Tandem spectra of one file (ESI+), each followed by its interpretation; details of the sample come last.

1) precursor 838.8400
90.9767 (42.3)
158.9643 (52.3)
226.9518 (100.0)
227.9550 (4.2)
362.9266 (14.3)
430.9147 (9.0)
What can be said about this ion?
Probably not a sample metabolite as such: salt cluster ion, C12O12F18Na7+. This scan alone may not settle the call. Confidence 0.80. Retention time: 7.7 min.

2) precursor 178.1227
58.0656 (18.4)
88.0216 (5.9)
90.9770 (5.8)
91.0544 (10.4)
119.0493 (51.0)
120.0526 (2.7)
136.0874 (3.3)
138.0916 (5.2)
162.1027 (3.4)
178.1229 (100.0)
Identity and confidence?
Ion C11H16NO+, likely [M+H]+ of C11H15NO; structure open. This scan alone may not settle the call. Confidence 0.91. Retention time: 7.7 min.
Assigned peaks: 178.1229: C11H16NO+ precursor; 138.0916: C8H12NO+ loss of C3H4; 119.0493: C8H7O+ loss of C3H9N; 91.0544: C7H7+ loss of C4H9NO; 58.0656: C3H8N+

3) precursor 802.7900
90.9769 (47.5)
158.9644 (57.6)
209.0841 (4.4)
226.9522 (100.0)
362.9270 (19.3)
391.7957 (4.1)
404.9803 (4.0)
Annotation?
Probably not a sample metabolite as such: salt cluster ion, C9H13O20Cl2Na11K+. Confidence 0.70. Retention time: 7.7 min.

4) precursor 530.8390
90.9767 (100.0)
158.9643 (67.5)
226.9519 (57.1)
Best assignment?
Probably not a sample metabolite as such: salt cluster ion, C5H9O12Cl2Na7K+. Confidence 0.85. Retention time: 7.7 min.

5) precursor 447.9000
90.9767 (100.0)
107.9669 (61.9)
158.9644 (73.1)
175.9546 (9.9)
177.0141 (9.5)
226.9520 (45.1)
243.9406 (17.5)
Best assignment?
Likely inorganic or metal-containing ion. Confidence 0.80. Retention time: 7.6 min.

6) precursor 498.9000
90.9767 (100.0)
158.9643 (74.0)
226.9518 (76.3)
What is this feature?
Probably not a sample metabolite as such: salt cluster ion, C7H3O10F6Na6+. Confidence 0.96. Retention time: 7.7 min.

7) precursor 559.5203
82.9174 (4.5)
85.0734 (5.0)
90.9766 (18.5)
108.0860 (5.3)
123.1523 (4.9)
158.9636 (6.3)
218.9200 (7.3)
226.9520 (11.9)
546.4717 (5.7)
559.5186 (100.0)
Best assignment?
Likely inorganic or metal-containing ion. Confidence 0.80. Retention time: 7.7 min.

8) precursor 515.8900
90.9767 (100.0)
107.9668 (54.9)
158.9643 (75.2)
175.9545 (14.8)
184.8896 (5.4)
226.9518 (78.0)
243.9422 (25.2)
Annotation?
Likely inorganic or metal-containing ion. Confidence 0.80. Retention time: 7.7 min.

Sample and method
Source: Homo sapiens
Acquired on: Q Exactive
Study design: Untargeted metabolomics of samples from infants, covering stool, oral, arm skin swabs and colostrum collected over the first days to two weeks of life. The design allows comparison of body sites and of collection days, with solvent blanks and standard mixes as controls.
Material: arm skin swab
Time: day 1
Method: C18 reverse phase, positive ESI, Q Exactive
Extract: ethanol-water (9:1)
Accession: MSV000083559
